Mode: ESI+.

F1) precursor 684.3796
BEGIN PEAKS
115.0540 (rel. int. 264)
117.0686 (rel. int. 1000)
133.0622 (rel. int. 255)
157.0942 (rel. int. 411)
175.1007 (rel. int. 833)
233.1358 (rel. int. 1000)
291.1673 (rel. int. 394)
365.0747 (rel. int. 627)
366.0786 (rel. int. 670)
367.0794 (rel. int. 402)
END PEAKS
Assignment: Small ions: 117.0686 C9H9+, 115.0540 C9H7+. Retention 634 s.

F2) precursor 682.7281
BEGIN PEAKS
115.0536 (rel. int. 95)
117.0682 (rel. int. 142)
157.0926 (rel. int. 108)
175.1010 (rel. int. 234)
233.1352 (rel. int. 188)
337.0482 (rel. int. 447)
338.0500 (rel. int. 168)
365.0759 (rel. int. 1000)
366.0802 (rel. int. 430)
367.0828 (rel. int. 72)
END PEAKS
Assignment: Small ions: 117.0682 C9H9+, 115.0536 C9H7+. Retention 637 s.

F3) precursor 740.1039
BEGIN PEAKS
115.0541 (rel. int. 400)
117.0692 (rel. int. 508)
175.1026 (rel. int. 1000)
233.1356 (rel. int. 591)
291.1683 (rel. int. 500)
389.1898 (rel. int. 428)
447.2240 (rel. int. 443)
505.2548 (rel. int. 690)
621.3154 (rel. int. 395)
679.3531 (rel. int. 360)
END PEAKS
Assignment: Small ions: 117.0692 C9H9+. Retention 640 s.

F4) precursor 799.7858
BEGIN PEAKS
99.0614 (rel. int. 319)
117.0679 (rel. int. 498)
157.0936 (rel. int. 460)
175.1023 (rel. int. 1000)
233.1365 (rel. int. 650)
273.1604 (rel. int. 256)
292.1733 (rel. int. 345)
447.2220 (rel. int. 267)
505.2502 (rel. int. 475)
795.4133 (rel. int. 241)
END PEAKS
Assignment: Small ions: 117.0679 C9H9+. Retention 641 s.

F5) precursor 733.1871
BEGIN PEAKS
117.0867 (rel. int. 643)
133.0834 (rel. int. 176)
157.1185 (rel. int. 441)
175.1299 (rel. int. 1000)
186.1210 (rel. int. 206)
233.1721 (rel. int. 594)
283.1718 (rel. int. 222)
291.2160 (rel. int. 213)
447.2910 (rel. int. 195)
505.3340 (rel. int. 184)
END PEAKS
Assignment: No confident match or formula. Retention 648 s.

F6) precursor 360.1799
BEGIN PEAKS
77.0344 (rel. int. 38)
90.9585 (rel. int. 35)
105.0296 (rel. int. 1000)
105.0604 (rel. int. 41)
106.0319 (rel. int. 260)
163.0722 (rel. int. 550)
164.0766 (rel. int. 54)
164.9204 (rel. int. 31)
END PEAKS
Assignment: Tentative composition C20H26NO5+. This spectrum alone may not be enough to confirm it. Much of the strong signal is not assigned to this ion. Retention 655 s.

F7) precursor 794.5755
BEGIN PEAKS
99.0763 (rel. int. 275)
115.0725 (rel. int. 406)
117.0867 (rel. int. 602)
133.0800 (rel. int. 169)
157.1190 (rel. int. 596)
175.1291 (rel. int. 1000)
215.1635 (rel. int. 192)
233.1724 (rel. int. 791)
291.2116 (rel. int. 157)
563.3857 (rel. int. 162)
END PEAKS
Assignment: Tentative composition C45H80NO10+. Much of the strong signal is not assigned to this ion. Retention 657 s.

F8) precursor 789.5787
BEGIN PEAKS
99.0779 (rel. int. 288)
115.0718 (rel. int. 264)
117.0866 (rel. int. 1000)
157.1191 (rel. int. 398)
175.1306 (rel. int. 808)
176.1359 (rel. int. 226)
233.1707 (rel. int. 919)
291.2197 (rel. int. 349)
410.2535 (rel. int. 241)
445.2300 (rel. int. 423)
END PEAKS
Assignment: Unassigned. Retention 726 s.

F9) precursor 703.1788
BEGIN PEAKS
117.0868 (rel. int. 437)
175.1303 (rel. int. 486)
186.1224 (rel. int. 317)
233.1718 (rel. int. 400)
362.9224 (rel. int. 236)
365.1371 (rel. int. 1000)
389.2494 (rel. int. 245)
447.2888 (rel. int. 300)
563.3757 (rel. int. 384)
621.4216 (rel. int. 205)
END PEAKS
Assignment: No annotation. Retention 772 s.

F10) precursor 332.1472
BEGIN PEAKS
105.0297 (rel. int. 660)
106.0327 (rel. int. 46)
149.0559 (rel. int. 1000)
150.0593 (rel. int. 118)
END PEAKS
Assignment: Tentative composition C18H22NO5+. This ion alone may not settle the call. Much of the strong signal is not assigned to this ion. Retention 814 s.

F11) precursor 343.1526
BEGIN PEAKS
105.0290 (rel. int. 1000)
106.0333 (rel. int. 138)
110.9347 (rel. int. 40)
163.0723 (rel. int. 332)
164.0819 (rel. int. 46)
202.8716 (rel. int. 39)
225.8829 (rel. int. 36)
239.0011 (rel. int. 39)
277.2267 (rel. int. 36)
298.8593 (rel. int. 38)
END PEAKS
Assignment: The ion is C20H23O5+. Much of the strong signal is not assigned to this ion. Retention 829 s.

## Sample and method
Source: Mus musculus
Mass spectrometer: maXis
Sample metadata: material: feces; strain: C57BL/6NHsd
Data set: Letrozole Treated Mice Fecal Metabolome
MassIVE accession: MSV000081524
